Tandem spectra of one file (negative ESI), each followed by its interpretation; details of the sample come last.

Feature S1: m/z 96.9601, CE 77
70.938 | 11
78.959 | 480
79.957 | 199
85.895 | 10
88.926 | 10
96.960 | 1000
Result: Reads as inorganic or metal-containing ion. A better scan would help confirm this. The spectrum may be mixed. Retention 7.9 min.

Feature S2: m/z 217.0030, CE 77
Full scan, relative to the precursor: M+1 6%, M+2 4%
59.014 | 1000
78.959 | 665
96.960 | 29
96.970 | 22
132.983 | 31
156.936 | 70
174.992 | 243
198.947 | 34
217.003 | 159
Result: Neutral losses: C2H2O to 174.992. By mass alone: 59.014 C2H3O2-. Retention 7.9 min.

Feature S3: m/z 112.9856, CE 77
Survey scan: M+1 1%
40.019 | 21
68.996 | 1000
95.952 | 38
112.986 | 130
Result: Neutral losses: CO2 to 68.996. Likely Trifluoroacetic acid, O=C(O)C(F)(F)F (C2HF3O2, [M-H]-). Class: Carboxylic acids and derivatives. Retention 7.9 min.
Candidates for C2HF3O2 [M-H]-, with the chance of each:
  Trifluoroacetic acid, O=C(O)C(F)(F)F 82%
  none of these 18%

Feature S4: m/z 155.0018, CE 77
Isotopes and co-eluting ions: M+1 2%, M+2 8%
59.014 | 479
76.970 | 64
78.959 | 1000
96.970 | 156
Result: Reads as inorganic or metal-containing ion. Retention 7.9 min.

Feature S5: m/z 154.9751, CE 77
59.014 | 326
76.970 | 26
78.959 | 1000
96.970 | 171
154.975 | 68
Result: Likely 2-Phosphoglycolic Acid, O=C(O)COP(=O)(O)O (C2H5O6P, [M-H]-). Class: Organic phosphoric acids and derivatives. The spectrum may be mixed. Retention 7.9 min.
Candidates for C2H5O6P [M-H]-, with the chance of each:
  2-Phosphoglycolic Acid, O=C(O)COP(=O)(O)O 81%
  none of these 19%

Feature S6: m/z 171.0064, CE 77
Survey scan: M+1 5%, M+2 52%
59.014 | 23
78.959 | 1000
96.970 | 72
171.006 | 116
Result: Tentatively Glycerol 3-phosphate, O=P(O)(O)OCC(O)CO (C3H9O6P, [M-H]-). Retention 7.9 min.
Candidates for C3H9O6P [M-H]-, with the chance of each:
  Glycerol 3-phosphate, O=P(O)(O)OCC(O)CO 52%
  Glycerol 2-phosphate, O=P(O)(O)OC(CO)CO 11%
  1,1-dihydroxypropan-2-yl dihydrogen phosphate, CC(OP(=O)(O)O)C(O)O 3%
  none of these 34%

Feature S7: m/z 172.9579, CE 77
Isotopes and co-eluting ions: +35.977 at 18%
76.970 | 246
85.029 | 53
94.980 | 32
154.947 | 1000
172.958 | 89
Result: Reads as inorganic or metal-containing ion. Retention 7.9 min.

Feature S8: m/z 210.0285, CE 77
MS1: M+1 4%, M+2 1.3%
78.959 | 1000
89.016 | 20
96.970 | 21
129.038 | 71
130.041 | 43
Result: Likely Phosphocreatine, CN(CC(=O)O)C(=N)NP(=O)(O)O (C4H10N3O5P, [M-H]-). Class: Carboxylic acids and derivatives. Retention 7.9 min.
Candidates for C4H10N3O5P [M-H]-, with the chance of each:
  Phosphocreatine, CN(CC(=O)O)C(=N)NP(=O)(O)O 83%
  none of these 17%

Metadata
Species: Mus musculus
Acquired on: Thermo orbitrap exploris 240
Material: differentiated brown adipocytes
Time: 6 h
Genotype: MBC knockout
Treatment: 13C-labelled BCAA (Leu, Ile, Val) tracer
This injection: chromatography: HILIC; ACQUITY UPLC BEH Amide (100 × 2.1mm, 1.7um); Cell
Dataset: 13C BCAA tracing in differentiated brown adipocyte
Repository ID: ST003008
